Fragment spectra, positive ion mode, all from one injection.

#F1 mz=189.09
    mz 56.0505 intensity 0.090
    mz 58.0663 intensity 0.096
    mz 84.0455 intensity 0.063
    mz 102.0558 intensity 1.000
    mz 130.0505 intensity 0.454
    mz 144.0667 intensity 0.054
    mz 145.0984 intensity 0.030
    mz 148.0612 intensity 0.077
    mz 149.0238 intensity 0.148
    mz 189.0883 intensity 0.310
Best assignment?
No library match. Formula: undetermined. Fragments with one fitting formula: 144.0667 C6H10NO3+, 84.0455 C4H6NO+. Eluted at 14.1 min.

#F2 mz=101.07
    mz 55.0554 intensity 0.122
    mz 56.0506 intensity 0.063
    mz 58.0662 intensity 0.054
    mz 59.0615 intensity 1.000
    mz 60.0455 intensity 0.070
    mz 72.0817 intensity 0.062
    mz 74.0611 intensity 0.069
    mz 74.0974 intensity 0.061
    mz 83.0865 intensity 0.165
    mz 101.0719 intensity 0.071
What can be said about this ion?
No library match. Formula: undetermined. Eluted at 14.1 min.

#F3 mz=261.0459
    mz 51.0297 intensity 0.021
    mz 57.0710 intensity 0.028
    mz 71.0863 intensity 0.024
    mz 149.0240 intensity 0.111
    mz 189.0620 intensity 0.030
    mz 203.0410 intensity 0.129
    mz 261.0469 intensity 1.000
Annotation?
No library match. Formula: undetermined. Eluted at 14.1 min.

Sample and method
Organism or sample type: Nocardioides_sp
Mass spectrometer: Q Exactive
Preparation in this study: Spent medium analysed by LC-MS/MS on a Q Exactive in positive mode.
Material: spent medium
Treatment: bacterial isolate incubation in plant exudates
Method: Q Exactive, positive mode, LC-MS/MS
Strain: URHA0020
Title: Avena isolates exudates uptake
